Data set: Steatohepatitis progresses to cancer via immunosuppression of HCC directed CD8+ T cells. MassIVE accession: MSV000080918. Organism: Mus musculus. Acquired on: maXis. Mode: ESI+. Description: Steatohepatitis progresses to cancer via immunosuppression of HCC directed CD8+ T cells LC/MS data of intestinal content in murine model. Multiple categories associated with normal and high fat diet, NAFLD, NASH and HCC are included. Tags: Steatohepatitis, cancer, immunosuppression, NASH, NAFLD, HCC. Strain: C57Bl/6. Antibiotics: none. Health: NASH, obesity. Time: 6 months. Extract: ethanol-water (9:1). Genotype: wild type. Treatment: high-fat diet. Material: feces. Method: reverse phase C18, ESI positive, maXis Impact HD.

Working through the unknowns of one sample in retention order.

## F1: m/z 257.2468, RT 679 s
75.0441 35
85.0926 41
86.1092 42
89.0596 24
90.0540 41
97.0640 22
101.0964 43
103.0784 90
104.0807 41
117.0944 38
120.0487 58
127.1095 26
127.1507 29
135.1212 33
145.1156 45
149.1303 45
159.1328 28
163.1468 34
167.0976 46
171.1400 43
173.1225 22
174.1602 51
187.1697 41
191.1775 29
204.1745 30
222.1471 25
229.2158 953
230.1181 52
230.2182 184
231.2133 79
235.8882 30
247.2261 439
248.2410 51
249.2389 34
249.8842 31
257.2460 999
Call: Tentatively Ethyl myristate, CCCCCCCCCCCCCC(=O)OCC or a related isomer (C16H32O2, [M+H]+). A better scan would help confirm this.
Chance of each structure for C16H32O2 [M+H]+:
- Ethyl myristate, CCCCCCCCCCCCCC(=O)OCC: 32%
- Methyl pentadecanoate, CCCCCCCCCCCCCCC(=O)OC: 6%
- something else: 62%
Fragment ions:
- 101.0964: C6H13O+
- 187.1697: C11H23O2+
- 229.2158: C14H29O2+
- 257.2460: precursor

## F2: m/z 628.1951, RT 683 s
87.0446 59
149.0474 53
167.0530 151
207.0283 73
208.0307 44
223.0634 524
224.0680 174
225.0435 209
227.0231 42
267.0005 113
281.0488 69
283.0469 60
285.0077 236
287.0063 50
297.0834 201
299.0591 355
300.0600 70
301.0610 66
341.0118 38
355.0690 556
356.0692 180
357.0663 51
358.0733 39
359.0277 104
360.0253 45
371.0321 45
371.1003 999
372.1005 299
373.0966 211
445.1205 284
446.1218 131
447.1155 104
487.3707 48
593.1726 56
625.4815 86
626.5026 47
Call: Likely siloxane background ion.

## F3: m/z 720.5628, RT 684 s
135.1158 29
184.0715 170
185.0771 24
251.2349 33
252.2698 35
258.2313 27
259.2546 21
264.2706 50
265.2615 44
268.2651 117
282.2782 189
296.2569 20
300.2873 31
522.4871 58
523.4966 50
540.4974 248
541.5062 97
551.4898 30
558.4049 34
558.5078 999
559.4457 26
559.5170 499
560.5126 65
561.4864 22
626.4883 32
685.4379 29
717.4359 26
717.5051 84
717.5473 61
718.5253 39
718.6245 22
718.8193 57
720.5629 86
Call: Tentatively the lipid HexCer 33:0;O4 (C39H77NO10, [M+H]+).
Fragment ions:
- 184.0715: C9H12O4+•
- 282.2782: C18H36NO+
- 522.4871: C33H64NO3+
- 540.4974: C33H66NO4+
- 558.5078: C33H68NO5+
- 720.5629: precursor

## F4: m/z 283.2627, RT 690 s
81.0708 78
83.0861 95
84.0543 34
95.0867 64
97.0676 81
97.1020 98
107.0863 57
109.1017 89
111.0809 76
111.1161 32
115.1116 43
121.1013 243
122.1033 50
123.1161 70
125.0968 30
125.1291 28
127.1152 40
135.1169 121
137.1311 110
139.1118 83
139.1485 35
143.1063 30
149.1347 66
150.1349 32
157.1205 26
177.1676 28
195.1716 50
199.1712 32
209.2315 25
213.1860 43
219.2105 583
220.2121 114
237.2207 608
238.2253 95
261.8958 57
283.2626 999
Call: Likely formula C18H34O2 ([M+H]+, ion C18H35O2+).
Fragment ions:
- 83.0861: C6H11+
- 107.0863: C8H11+
- 109.1017: C8H13+
- 111.0809: C7H11O+
- 111.1161: C8H15+
- 115.1116: C7H15O+
- 121.1013: C9H13+
- 123.1161: C9H15+
- 135.1169: C10H15+
- 139.1118: C9H15O+
- 139.1485: C10H19+
- 143.1063: C8H15O2+
- 219.2105: C16H27+
- 237.2207: C16H29O+
- 283.2626: precursor

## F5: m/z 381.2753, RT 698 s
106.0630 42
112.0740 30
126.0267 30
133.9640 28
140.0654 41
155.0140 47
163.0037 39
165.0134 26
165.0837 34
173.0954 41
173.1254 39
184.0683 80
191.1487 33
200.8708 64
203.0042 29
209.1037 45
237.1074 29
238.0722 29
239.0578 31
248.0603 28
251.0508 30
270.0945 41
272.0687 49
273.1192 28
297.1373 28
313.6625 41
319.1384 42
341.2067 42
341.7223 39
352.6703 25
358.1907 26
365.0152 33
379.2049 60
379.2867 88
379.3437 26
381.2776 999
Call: Best ion formula, uncertain: C24H38NaO2+. Another ion of the same compound would help confirm this.

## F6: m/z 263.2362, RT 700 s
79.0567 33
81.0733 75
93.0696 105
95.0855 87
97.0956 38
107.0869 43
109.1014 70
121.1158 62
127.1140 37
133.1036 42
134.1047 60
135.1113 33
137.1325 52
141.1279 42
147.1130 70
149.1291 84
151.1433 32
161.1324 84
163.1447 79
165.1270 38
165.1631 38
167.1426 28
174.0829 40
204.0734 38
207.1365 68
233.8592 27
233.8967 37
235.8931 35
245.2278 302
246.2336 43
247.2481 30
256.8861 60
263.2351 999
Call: Ion formula C18H31O+; adduct and structure open.

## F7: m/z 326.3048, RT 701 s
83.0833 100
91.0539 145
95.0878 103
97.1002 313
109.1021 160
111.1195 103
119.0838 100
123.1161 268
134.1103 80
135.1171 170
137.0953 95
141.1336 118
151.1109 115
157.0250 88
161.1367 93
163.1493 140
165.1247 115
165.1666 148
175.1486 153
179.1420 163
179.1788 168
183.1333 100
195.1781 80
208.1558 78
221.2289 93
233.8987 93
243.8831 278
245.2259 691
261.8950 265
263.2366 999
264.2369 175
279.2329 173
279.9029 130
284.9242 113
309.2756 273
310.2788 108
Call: Likely formula C20H36O2 ([M+NH4]+, ion C20H40NO2+). Likely class: Fatty Acyls.
Fragment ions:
- 91.0539: C7H7+
- 97.1002: C7H13+
- 123.1161: C9H15+
- 135.1171: C10H15+
- 137.0953: C9H13O+
- 151.1109: C10H15O+
- 175.1486: C13H19+
- 179.1420: C12H19O+
- 179.1788: C13H23+
- 245.2259: C18H29+
- 263.2366: C18H31O+

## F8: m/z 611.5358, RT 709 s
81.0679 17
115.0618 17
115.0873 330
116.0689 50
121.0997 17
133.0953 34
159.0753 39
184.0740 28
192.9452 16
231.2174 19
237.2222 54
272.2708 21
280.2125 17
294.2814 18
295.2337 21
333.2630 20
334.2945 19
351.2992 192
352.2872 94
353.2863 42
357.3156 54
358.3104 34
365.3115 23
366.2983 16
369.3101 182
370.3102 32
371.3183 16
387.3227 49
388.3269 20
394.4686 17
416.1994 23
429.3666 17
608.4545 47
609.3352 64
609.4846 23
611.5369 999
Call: Tentatively NAOrn 15:0/16:0, CCCCCCCCCCCCCCC(=O)OC(CCCCCCCC)CCCCCCC(=O)NC(CCCN)C(=O)O or a related isomer (C36H70N2O5, [M+H]+). A better scan would help confirm this.
Chance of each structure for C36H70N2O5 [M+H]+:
- NAOrn 15:0/16:0, CCCCCCCCCCCCCCC(=O)OC(CCCCCCCC)CCCCCCC(=O)NC(CCCN)C(=O)O: 7%
- 5-amino-2-(9-decanoyloxyhenicosanoylamino)pentanoic acid, CCCCCCCCCCCCC(CCCCCCCC(=O)NC(CCCN)C(=O)O)OC(=O)CCCCCCCCC: 4%
- something else: 89%
Fragment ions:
- 115.0873: C5H11N2O+
- 159.0753: C6H11N2O3+
- 280.2125: C13H30NO5+
- 333.2630: C18H37O5+
- 334.2945: C18H40NO4+
- 351.2992: C21H39N2O2+
- 366.2983: C22H40NO3+
- 369.3101: C21H41N2O3+
- 387.3227: C21H43N2O4+
- 429.3666: C24H49N2O4+
- 611.5369: precursor

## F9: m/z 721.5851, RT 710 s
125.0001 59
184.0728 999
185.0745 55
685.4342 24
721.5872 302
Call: Likely formula C39H81N2O7P ([M+H]+, ion C39H82N2O7P+).
Fragment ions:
- 125.0001: C2H6O4P+
- 184.0728: C5H15NO4P+
- 721.5872: precursor

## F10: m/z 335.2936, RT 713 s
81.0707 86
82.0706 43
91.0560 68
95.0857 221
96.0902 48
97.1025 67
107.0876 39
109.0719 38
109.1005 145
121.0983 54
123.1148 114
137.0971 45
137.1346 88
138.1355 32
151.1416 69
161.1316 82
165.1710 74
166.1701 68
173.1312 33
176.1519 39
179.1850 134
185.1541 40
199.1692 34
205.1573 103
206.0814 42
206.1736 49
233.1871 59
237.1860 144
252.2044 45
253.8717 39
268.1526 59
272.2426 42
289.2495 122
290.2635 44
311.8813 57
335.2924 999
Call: Tentatively the lipid FA 20:3 ethyl ester (C22H38O2, [M+H]+).

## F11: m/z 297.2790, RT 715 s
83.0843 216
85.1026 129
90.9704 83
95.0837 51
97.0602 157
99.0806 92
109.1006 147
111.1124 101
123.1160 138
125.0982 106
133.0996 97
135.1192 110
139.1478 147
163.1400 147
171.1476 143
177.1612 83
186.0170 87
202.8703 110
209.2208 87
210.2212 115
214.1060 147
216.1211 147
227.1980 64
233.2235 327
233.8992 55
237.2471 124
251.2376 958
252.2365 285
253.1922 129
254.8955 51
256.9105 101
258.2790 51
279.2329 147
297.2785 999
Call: Tentatively the lipid FA 17:1 ethyl ester (C19H36O2, [M+H]+).

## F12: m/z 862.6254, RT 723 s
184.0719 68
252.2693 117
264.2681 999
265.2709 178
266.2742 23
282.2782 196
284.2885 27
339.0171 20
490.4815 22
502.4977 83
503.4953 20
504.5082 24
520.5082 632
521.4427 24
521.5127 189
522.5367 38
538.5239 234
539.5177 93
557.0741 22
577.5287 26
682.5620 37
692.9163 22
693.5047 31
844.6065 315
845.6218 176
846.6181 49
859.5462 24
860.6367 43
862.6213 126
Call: Tentatively the lipid Hex2Cer 34:1;O2 (C46H87NO13, [M+H]+).
Fragment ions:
- 252.2693: C17H34N+
- 264.2681: C18H34N+
- 282.2782: C18H36NO+
- 502.4977: C34H64NO+
- 520.5082: C34H66NO2+
- 845.6218: C46H87NO12+•
- 862.6213: precursor

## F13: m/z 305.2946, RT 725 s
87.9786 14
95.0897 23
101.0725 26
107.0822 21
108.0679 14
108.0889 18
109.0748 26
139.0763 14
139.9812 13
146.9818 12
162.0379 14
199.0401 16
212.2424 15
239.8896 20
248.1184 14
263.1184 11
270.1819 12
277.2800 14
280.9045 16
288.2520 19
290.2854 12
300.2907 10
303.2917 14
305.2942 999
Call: Best ion formula, uncertain: C20H37N2+. A better scan would help confirm this.

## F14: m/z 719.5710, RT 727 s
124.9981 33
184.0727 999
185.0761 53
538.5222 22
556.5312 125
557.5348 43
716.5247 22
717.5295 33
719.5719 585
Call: Likely formula C39H79N2O7P ([M+H]+, ion C39H80N2O7P+).
Fragment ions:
- 184.0727: C5H15NO4P+
- 719.5719: precursor

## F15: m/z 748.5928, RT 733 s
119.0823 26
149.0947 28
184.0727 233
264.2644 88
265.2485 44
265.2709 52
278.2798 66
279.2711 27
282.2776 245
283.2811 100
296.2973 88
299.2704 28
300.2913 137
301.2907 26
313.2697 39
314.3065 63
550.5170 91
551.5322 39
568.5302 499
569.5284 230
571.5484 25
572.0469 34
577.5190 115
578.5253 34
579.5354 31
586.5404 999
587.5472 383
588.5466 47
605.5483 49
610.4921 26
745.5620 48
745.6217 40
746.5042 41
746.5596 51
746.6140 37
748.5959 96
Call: Likely formula C41H81NO10 ([M+H]+, ion C41H82NO10+).
Fragment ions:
- 184.0727: C9H12O4+•
- 282.2776: C18H36NO+
- 550.5170: C35H68NO3+
- 568.5302: C35H70NO4+
- 569.5284: C39H69O2+
- 586.5404: C35H72NO5+
- 605.5483: C39H73O4+
- 748.5959: precursor

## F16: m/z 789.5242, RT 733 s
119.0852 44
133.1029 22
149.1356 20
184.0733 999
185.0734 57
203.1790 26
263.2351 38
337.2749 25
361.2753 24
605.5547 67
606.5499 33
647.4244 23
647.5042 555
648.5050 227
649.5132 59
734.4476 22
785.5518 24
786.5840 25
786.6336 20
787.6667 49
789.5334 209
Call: Best ion formula, uncertain: C45H75NO8P+. Likely class: Glycerophospholipids. The selected precursor is its M+1 isotope peak.
